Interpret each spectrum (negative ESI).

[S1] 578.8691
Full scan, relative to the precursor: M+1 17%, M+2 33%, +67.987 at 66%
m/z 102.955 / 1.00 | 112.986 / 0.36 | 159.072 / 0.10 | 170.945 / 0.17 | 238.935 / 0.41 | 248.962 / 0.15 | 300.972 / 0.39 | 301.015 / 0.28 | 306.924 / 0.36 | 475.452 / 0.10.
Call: Reads as inorganic or metal-containing ion. Observed at 9.4 min. CE 40.

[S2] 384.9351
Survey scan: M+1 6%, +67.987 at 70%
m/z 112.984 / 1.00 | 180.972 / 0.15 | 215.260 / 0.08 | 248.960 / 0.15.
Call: Likely salt cluster ion: C6O6F9Na2-. Observed at 9.2 min. CE 40.

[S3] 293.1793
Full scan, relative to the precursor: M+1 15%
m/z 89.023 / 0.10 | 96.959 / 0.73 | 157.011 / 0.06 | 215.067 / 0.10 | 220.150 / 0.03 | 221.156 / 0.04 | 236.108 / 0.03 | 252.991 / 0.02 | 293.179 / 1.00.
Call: Ranked ion formulas (unconfirmed): C14H29O4S- (35% of fragment height). Observed at 9.4 min. CE 40.

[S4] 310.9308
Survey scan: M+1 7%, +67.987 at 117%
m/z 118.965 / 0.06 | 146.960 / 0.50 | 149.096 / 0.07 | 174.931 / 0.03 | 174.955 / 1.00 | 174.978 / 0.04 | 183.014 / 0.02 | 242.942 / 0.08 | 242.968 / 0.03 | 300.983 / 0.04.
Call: Reads as inorganic or metal-containing ion. Observed at 9.3 min. CE 40.

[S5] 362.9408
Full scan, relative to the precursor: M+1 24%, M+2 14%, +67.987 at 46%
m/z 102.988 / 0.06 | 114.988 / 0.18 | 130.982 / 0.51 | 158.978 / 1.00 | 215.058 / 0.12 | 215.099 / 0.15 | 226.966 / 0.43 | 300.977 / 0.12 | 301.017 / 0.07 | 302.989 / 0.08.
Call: Reads as inorganic or metal-containing ion. Observed at 9.3 min. CE 40.

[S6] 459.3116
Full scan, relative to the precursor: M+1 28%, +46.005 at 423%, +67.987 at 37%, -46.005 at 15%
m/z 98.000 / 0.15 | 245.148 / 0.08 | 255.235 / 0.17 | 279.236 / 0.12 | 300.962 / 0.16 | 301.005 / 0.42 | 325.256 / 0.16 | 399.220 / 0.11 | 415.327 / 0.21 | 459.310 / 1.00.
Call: Ion formula probably C28H43O5-. A better scan would help confirm this. Observed at 9.4 min. CE 40.

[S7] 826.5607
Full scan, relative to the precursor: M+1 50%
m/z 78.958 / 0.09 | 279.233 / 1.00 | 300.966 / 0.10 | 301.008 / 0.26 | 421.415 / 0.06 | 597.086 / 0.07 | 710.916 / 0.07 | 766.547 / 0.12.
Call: Ion formula probably C45H81NO10P-. Observed at 9.3 min. CE 40.

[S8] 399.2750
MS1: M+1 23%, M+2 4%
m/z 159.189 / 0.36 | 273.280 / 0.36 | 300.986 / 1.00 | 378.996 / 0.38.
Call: Ion formula probably C22H39O6-. Observed at 9.3 min. CE 40.

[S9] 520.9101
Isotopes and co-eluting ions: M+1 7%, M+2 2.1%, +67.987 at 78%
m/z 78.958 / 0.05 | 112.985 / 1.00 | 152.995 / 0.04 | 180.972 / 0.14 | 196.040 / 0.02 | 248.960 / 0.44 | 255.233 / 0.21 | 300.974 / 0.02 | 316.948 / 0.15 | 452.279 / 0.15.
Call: Reads as inorganic or metal-containing ion. Observed at 9.3 min. CE 40.

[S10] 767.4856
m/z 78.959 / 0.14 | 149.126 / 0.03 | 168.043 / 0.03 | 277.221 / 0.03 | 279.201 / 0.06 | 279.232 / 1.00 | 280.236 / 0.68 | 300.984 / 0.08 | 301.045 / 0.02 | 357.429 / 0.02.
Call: Ion formula C42H72O10P-; adduct and structure open. The spectrum may be mixed. Observed at 9.2 min. CE 40.

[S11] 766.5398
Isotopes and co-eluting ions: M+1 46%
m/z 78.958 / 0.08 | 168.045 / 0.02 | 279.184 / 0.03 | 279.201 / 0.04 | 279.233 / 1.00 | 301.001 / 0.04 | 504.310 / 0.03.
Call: Ion formula C43H77NO8P-; adduct and structure open. A better scan would help confirm this. Observed at 9.4 min. CE 40.

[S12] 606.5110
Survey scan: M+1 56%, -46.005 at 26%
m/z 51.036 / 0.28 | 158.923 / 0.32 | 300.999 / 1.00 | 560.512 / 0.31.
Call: Ion formula probably C37H68NO5-. Observed at 9.2 min. CE 40.

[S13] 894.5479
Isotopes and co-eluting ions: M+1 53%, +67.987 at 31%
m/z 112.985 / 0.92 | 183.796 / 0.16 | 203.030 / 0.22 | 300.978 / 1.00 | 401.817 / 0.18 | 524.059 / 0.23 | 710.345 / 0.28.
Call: Ion formula probably C46H82NNaO12P-. Another ion of the same compound would help confirm this. Observed at 9.2 min. CE 40.

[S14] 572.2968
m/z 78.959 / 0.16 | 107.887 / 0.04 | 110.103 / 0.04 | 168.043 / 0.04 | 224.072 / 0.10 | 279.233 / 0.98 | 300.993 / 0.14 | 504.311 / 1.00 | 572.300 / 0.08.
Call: Ion formula probably C26H48NNaO9P-. Another ion of the same compound would help confirm this. Observed at 9.2 min. CE 40.

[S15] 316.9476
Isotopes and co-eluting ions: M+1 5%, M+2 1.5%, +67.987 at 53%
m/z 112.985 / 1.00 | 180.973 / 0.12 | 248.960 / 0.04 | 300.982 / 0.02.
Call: Likely salt cluster ion: C5HO6F6Na2-. Observed at 9.2 min. CE 40.

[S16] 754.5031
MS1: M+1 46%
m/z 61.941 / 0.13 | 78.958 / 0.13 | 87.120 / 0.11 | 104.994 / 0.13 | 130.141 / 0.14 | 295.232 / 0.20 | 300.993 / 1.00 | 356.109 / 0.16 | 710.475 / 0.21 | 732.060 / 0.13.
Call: Ion formula probably C41H73NO9P-. A better scan would help confirm this. Observed at 9.2 min. CE 40.

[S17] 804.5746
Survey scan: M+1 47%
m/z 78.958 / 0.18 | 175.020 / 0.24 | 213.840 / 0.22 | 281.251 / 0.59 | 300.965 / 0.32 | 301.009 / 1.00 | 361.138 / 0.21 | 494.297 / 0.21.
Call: Ion formula probably C43H83NO10P-. Observed at 9.2 min. CE 40.

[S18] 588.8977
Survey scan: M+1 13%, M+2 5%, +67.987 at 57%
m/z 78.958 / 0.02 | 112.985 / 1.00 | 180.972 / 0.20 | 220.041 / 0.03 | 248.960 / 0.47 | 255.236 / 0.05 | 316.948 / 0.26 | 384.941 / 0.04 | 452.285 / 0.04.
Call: Reads as inorganic or metal-containing ion. Observed at 9.3 min. CE 40.

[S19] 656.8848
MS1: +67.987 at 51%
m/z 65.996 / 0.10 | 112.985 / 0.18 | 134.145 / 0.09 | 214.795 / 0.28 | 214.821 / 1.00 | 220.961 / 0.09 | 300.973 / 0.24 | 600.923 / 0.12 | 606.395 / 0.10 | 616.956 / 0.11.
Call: Reads as inorganic or metal-containing ion. Observed at 9.2 min. CE 40.

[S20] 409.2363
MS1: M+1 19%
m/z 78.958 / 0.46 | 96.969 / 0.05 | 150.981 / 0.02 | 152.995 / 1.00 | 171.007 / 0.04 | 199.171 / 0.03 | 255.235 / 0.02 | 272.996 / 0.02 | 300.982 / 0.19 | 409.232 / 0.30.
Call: Likely the lipid LPA 16:0 (C19H39O7P, [M-H]-). Observed at 9.4 min. CE 40.
Assigned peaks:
  78.958 O3P-
  96.969 H2O4P-
  152.995 C3H6O5P-
  409.232 precursor

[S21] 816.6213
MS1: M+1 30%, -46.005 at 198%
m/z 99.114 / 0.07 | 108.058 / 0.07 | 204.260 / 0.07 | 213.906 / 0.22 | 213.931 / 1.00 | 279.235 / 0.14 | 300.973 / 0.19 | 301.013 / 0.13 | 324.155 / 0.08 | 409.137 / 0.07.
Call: Ion formula probably C45H86NO11-. Much of the strong signal is not assigned to this ion. Observed at 9.3 min. CE 40.

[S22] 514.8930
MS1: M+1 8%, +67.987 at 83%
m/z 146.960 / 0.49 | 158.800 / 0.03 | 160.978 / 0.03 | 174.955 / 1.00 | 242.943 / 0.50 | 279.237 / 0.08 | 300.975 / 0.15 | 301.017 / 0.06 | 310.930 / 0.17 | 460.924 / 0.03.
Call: Reads as inorganic or metal-containing ion. A better scan would help confirm this. Observed at 9.3 min. CE 40.

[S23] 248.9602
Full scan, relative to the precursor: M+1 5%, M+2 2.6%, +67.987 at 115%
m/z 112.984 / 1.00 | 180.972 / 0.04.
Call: Likely salt cluster ion: C4O4F6Na-. Observed at 9.3 min. CE 40.

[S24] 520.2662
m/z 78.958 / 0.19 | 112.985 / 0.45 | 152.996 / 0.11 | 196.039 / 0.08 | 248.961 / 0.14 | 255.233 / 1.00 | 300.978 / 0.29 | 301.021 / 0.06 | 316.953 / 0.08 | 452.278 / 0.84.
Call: Ion formula probably C22H44NNaO9P-. Another ion of the same compound would help confirm this. The spectrum may be mixed. Observed at 9.3 min. CE 40.

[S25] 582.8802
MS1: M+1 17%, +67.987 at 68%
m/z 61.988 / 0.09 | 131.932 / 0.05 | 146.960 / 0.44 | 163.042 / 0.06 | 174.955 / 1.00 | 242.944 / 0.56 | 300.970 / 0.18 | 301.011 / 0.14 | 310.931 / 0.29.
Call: Reads as inorganic or metal-containing ion. Observed at 9.2 min. CE 40.

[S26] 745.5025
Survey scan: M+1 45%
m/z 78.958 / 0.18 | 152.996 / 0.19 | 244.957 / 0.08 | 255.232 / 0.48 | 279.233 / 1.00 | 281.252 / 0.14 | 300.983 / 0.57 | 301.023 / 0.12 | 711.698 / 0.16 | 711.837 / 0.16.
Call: Ion formula C40H74O10P-; adduct and structure open. A better scan would help confirm this. Observed at 9.2 min. CE 40.

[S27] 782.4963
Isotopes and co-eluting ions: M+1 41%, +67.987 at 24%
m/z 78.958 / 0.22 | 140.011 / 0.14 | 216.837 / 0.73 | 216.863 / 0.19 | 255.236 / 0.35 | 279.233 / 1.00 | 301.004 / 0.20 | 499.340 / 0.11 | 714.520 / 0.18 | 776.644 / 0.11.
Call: Ion formula probably C42H73NO10P-. Observed at 9.3 min. CE 40.

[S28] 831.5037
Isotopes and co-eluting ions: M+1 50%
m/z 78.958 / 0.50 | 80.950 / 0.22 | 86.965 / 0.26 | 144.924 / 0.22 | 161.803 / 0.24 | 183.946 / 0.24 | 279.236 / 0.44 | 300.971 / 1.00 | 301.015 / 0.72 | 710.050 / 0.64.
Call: Ion formula probably C43H76O13P-. Much of the strong signal is not assigned to this ion. Observed at 9.4 min. CE 40.

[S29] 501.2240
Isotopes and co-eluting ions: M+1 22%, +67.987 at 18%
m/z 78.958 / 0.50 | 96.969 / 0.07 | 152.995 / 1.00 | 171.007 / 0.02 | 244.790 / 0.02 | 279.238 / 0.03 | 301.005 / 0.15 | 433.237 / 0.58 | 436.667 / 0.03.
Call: Likely the lipid LPA 18:2 (C21H39O7P, [M-H+HCOONa]-). Another ion of the same compound would help confirm this. Observed at 9.3 min. CE 40.
Assigned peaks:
  78.958 O3P-
  96.969 H2O4P-

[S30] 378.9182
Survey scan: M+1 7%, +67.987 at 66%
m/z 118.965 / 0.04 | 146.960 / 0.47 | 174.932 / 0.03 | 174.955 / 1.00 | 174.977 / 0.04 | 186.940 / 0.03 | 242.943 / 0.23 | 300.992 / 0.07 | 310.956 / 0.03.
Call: Reads as inorganic or metal-containing ion. Observed at 9.3 min. CE 40.

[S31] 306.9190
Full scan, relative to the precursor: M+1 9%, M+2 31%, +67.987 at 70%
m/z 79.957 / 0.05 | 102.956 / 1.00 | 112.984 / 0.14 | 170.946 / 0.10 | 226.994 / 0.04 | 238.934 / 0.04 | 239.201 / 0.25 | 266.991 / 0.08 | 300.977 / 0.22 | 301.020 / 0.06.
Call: Likely salt cluster ion: C4H4O8ClNa4-. Observed at 9.3 min. CE 40.

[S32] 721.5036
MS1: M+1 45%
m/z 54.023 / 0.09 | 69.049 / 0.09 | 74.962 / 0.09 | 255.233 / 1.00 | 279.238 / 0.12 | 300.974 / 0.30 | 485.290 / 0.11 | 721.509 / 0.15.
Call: Ion formula probably C38H74O10P-. Observed at 9.2 min. CE 40.

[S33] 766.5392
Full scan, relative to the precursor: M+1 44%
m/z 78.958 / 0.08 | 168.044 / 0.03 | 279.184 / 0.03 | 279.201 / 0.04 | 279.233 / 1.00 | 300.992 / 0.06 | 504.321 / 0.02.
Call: Ion formula C43H77NO8P-; adduct and structure open. A better scan would help confirm this. Observed at 9.2 min. CE 40.

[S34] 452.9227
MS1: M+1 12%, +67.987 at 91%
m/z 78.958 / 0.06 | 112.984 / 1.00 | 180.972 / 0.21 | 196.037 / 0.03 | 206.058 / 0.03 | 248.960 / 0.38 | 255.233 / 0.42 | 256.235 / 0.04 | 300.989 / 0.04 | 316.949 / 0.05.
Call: Reads as inorganic or metal-containing ion. Observed at 9.2 min. CE 40.

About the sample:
Sample origin: Triticum aestivum
Acquired on: Thermo Q Exactive HF-X Orbitrap
Method: negative polarity, C18
Material: grain
Strain: Zhoumai 22
Extract: 80% methanol
Run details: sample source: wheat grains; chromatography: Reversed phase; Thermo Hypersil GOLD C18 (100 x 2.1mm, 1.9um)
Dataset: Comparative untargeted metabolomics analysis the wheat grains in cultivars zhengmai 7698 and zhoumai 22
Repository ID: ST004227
